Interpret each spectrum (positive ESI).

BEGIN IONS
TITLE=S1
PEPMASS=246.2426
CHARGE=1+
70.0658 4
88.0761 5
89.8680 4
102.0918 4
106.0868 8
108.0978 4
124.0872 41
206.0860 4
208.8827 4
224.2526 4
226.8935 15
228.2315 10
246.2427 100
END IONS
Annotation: Tentative composition C14H32NO2+. Eluted at 10.2 min.

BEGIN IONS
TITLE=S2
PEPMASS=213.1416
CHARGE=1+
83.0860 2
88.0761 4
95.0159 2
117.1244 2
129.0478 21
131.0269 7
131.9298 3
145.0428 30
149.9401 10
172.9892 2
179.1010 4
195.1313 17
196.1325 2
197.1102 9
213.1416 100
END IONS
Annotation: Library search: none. No confident formula. Mass differences fit H2O to 195.1313. Eluted at 10.1 min.

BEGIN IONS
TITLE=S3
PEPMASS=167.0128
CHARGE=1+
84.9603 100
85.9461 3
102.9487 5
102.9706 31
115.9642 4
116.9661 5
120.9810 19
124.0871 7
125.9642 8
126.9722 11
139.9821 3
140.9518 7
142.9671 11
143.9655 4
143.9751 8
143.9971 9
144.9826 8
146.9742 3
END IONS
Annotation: Likely inorganic or metal-containing ion. Estimated probability 0.80. Eluted at 9.9 min.

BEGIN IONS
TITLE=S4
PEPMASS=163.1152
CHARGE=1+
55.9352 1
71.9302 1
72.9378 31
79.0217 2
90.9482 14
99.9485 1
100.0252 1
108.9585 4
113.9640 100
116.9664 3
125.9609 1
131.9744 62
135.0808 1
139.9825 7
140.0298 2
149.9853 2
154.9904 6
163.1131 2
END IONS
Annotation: Tentative composition C8H19OS+. This spectrum alone may not be enough to confirm it. Much of the strong signal is not assigned to this ion. Eluted at 10.1 min.

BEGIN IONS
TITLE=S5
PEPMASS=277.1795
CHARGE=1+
57.0706 9 C4H9+
90.8875 6
109.9538 5
131.9762 5
166.0085 6
179.1060 9 C11H15O2+ (C6H10O lost)
235.1693 67 C15H23O2+ (C2H2O lost)
236.1731 8
277.1791 100 precursor
END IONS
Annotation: Likely formula C17H24O3 ([M+H]+, ion C17H25O3+). Estimated probability 0.79. Eluted at 10.4 min.
Chance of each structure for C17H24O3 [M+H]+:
35% (2,6-ditert-butyl-4-formylphenyl) acetate, CC(=O)Oc1c(C(C)(C)C)cc(C=O)cc1C(C)(C)C
5% (2,4-ditert-butyl-6-formylphenyl) acetate, CC(=O)Oc1c(C=O)cc(C(C)(C)C)cc1C(C)(C)C
3% (3,6-ditert-butyl-2-formylphenyl) acetate, CC(=O)Oc1c(C(C)(C)C)ccc(C(C)(C)C)c1C=O
3% CC(=O)OC=C1C=C(C(C)(C)C)C(=O)C(C(C)(C)C)=C1
54% none of these

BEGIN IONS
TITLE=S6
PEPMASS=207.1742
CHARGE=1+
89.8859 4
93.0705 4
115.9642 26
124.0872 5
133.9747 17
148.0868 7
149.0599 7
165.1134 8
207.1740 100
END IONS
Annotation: Tentative composition C14H23O+. This spectrum alone may not be enough to confirm it. Eluted at 10.2 min.

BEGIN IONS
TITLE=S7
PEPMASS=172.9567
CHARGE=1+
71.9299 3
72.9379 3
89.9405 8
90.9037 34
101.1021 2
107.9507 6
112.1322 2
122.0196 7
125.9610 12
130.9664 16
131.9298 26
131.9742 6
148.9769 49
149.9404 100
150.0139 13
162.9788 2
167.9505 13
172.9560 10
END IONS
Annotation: Likely inorganic or metal-containing ion. Estimated probability 0.80. Eluted at 9.9 min.

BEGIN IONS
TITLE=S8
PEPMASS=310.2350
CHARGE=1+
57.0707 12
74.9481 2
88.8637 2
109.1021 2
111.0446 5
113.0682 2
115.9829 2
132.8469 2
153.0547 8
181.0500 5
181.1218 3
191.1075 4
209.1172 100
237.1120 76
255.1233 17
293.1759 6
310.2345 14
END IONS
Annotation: The ion is C16H33NNaO3+. This ion alone may not settle the call. Much of the strong signal is not assigned to this ion. Eluted at 10.4 min.

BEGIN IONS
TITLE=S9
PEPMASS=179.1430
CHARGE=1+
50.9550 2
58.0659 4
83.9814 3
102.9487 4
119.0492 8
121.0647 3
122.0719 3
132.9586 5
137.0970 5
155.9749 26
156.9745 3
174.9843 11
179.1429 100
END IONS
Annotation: Tentative composition C12H19O+. This scan alone may not settle the call. Eluted at 10.0 min.

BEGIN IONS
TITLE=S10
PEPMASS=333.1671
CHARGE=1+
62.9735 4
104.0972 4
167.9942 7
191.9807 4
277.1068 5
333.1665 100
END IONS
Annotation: Tentative composition C17H26NaO5+. This scan alone may not settle the call. Eluted at 10.4 min.

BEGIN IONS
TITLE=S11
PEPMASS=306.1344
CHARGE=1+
55.0550 9 C4H7+
57.0707 6 C4H9+
69.0707 12 C5H9+
83.0861 27 C6H11+
83.9010 4
97.1017 12 C7H13+
105.0138 6
167.9935 100 C7H6NS2+ (C10H18 lost)
244.2811 6
306.1349 34 precursor
END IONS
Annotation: Tentative composition C17H24NS2+. Estimated probability 0.51. Eluted at 10.3 min.

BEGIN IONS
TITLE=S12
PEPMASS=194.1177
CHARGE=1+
58.0659 17 C3H8N+ (C8H8O2 lost)
107.0494 2 C7H7O+ (C4H9NO lost)
111.9687 3
112.9666 2
116.9682 3
124.0898 1
129.9790 2
135.0441 51 C8H7O2+ (C3H9N lost)
135.1163 2
136.0476 3
137.0959 2 C9H13O+ (C2H3NO lost)
138.0657 2
148.9764 2
177.1259 2
188.9251 3
194.1175 100 precursor
END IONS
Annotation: [M]+ of C11H16NO2; a weak lead is (4-carboxyphenyl)methyl-trimethylazanium, C[N+](C)(C)Cc1ccc(C(=O)O)cc1 or something close to it. Estimated probability 0.52. Eluted at 10.4 min.
Chance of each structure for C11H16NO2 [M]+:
34% (4-carboxyphenyl)methyl-trimethylazanium, C[N+](C)(C)Cc1ccc(C(=O)O)cc1
6% (3-carboxyphenyl)methyl-trimethylazanium, C[N+](C)(C)Cc1cccc(C(=O)O)c1
60% none of these

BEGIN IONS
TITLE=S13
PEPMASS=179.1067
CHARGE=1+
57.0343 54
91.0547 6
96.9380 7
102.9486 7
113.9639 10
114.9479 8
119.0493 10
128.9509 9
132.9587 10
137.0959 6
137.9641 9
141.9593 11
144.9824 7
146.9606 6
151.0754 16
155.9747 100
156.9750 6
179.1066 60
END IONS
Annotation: Likely formula C11H14O2 ([M+H]+, ion C11H15O2+). Eluted at 10.4 min.

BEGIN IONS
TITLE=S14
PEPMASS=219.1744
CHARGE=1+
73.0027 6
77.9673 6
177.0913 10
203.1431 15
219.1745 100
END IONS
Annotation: The ion is C15H23O+. Eluted at 10.2 min.

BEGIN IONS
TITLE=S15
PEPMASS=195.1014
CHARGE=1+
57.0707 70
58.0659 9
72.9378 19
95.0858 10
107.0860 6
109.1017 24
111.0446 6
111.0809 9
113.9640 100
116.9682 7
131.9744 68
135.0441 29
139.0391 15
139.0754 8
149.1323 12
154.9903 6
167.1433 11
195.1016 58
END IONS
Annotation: Likely formula C11H14O3 ([M+H]+, ion C11H15O3+). Eluted at 10.3 min.

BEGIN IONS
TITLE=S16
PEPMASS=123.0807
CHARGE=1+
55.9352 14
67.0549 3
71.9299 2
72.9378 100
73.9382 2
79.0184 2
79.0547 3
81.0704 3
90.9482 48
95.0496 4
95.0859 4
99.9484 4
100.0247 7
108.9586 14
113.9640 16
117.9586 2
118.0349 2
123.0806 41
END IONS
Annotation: Likely formula C8H10O ([M+H]+, ion C8H11O+). Much of the strong signal is not assigned to this ion. Eluted at 10.0 min.

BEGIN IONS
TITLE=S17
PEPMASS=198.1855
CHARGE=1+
56.9654 2
57.0708 4
74.0970 7 C4H12N+ (C8H12O lost)
81.0699 2
91.0547 23 C7H7+ (C5H17NO lost)
95.0857 3
102.0918 6 C5H12NO+ (C7H12 lost)
115.9651 5
133.9702 7
139.0759 3
158.1540 100 C9H20NO+ (C3H4 lost)
198.1852 67 precursor
END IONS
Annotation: Tentative composition C12H24NO+. Estimated probability 0.74. Eluted at 10.3 min.

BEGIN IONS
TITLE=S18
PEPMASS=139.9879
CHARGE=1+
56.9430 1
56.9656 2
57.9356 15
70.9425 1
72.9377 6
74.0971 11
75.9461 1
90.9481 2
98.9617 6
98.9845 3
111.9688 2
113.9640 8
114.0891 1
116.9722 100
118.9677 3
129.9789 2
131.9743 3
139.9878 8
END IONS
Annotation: Likely inorganic or metal-containing ion. Estimated probability 0.80. Eluted at 10.4 min.

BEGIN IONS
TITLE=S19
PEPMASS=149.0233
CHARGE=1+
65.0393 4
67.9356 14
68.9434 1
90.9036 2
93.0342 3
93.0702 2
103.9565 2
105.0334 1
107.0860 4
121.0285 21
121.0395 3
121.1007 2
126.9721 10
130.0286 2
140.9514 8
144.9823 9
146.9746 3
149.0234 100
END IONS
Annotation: Tentative composition C8H5O3+. This scan alone may not settle the call. Eluted at 10.4 min.

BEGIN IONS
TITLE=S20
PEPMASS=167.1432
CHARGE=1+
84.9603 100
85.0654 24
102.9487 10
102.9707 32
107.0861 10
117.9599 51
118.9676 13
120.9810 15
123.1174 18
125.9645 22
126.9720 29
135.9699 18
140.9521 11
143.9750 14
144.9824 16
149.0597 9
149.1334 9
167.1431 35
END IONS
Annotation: Likely formula C11H18O ([M+H]+, ion C11H19O+). Much of the strong signal is not assigned to this ion. Eluted at 10.3 min.

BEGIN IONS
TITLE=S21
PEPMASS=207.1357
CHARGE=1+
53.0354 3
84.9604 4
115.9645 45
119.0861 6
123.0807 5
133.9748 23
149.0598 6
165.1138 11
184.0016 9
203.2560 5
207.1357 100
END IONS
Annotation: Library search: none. No confident formula. Eluted at 10.3 min.

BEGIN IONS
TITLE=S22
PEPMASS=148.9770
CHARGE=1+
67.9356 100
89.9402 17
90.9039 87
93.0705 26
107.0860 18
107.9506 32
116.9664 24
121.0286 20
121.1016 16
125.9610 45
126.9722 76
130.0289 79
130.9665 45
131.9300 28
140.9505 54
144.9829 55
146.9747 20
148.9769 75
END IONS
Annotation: Likely inorganic or metal-containing ion. Estimated probability 0.80. Eluted at 10.1 min.

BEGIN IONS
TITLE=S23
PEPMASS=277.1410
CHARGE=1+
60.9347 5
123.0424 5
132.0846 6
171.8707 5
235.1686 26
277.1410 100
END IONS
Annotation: The ion is C14H22NaO4+. This ion alone may not settle the call. Eluted at 10.3 min.

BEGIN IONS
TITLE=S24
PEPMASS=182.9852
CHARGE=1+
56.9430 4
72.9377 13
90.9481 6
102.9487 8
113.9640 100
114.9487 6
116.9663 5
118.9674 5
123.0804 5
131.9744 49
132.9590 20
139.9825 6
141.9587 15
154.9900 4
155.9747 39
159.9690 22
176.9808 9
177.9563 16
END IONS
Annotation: Likely inorganic or metal-containing ion. Estimated probability 0.80. Eluted at 9.9 min.

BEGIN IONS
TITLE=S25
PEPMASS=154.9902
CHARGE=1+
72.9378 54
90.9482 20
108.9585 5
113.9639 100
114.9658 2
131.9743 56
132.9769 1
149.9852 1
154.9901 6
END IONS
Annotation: Likely inorganic or metal-containing ion. Estimated probability 0.80. Eluted at 10.1 min.

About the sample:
Organism listed for the study: Rattus norvegicus
Mass spectrometer: Q Exactive
Method: wash method
Dataset: ONR Primary - Stool and Plasma
